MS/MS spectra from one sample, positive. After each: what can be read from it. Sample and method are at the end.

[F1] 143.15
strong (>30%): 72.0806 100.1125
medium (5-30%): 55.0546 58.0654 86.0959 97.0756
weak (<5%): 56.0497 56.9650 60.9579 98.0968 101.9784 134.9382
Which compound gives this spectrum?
The ion at 72.0806 would be the monomer if this is a proton-bound dimer. Elutes at 689 s.

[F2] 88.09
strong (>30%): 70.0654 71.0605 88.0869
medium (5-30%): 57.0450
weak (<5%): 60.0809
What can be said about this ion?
No annotation. Elutes at 690 s.

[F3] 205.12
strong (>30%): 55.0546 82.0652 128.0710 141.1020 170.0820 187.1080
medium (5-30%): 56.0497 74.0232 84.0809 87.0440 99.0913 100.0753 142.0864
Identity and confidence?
Fragments with one fitting formula: 142.0864 C7H12NO2+, 141.1020 C7H13N2O+, 128.0710 C6H10NO2+, 99.0913 C5H11N2+, 87.0440 C4H7O2+, 84.0809 C5H10N+, 82.0652 C5H8N+, 56.0497 C3H6N+, 55.0546 C4H7+. Elutes at 690 s.

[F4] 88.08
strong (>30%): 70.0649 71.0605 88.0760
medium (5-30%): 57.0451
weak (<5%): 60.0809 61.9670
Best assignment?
Unknown. Elutes at 691 s.

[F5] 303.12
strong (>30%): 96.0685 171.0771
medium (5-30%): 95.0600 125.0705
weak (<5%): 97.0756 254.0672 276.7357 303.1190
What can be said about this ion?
Fragments with one fitting formula: 125.0705 C6H9N2O+, 95.0600 C5H7N2+. Elutes at 691 s.

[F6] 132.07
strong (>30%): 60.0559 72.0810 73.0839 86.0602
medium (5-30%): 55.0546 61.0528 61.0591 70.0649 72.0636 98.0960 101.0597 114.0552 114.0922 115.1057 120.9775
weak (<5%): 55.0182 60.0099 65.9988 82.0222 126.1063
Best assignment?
Fragments with one fitting formula: 72.0810 C4H10N+, 70.0649 C4H8N+, 55.0546 C4H7+. Elutes at 691 s.

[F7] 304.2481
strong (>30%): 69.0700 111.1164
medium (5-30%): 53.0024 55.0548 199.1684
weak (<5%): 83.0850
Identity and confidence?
Fragments with one fitting formula: 111.1164 C8H15+, 69.0700 C5H9+. Elutes at 692 s.

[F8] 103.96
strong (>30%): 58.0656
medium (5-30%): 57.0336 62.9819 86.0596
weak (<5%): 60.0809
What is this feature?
Unknown. Elutes at 692 s.

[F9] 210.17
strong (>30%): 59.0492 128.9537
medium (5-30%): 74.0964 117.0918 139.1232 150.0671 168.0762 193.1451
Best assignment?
Fragments with one fitting formula: 139.1232 C8H15N2+, 74.0964 C4H12N+. Elutes at 693 s.

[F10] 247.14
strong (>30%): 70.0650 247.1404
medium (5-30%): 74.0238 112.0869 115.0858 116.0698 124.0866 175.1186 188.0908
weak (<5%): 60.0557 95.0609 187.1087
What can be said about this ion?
Fragments with one fitting formula: 124.0866 C6H10N3+, 112.0869 C5H10N3+, 95.0609 C5H7N2+, 74.0238 C2H4NO2+, 70.0650 C4H8N+. Commonly read as 70.0650 (proline immonium), though other structures fit. Elutes at 693 s.

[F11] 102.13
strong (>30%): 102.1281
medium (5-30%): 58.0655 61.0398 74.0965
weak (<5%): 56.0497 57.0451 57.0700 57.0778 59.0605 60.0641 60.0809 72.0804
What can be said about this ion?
Fragments with one fitting formula: 58.0655 C3H8N+. Elutes at 694 s.

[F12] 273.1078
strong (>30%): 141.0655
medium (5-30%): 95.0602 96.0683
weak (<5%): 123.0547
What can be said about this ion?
Fragments with one fitting formula: 141.0655 C6H9N2O2+, 95.0602 C5H7N2+. Elutes at 694 s.

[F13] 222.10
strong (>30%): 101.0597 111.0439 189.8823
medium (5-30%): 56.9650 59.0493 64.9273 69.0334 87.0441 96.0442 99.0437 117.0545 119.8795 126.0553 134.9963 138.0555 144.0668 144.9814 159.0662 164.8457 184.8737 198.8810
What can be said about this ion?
Fragments with one fitting formula: 159.0662 C8H7N4+, 101.0597 C5H9O2+, 99.0437 C5H7O2+, 87.0441 C4H7O2+, 69.0334 C4H5O+, 59.0493 C3H7O+. Elutes at 694 s.

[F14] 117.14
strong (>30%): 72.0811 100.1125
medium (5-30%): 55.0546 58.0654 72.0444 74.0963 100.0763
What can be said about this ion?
Fragments with one fitting formula: 100.1125 C6H14N+, 74.0963 C4H12N+, 72.0811 C4H10N+, 58.0654 C3H8N+. Elutes at 696 s.

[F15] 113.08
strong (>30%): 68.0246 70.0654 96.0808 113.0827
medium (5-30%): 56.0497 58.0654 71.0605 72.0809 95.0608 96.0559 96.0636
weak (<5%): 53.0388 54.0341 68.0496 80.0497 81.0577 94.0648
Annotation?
No annotation. Elutes at 697 s.

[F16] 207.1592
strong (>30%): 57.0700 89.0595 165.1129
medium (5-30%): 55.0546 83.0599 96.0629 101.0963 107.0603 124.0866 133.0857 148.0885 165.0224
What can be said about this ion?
Fragments with one fitting formula: 133.0857 C6H13O3+, 124.0866 C6H10N3+, 107.0603 C6H7N2+, 101.0963 C6H13O+, 89.0595 C4H9O2+, 83.0599 C4H7N2+, 57.0700 C4H9+. Commonly read as 133.0857 (polyethylene glycol unit), 89.0595 (polyethylene glycol unit), though other structures fit. Elutes at 697 s.

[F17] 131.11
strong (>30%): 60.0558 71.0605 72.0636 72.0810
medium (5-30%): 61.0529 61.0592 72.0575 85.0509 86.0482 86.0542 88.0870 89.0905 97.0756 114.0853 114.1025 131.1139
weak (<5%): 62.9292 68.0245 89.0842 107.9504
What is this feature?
Not annotated. Elutes at 697 s.

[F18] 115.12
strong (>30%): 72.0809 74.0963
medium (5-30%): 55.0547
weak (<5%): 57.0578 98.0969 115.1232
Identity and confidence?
Unassigned. Elutes at 698 s.

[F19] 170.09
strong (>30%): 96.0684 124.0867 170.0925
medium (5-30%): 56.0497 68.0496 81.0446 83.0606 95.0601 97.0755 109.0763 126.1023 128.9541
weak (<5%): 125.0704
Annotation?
Fragments with one fitting formula: 97.0755 C5H9N2+, 56.0497 C3H6N+. Elutes at 699 s.

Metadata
Source: Homo sapiens
Acquired on: Q Exactive
Preparation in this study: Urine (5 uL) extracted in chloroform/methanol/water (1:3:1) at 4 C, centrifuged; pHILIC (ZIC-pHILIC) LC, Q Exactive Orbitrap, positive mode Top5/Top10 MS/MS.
Run details: material: urine; smoking: NonSmoker; extract: chloroform/methanol/water (1:3:1); clinical group: resistant hypertension patients; method: pHILIC, Q Exactive, positive mode MS/MS
Study: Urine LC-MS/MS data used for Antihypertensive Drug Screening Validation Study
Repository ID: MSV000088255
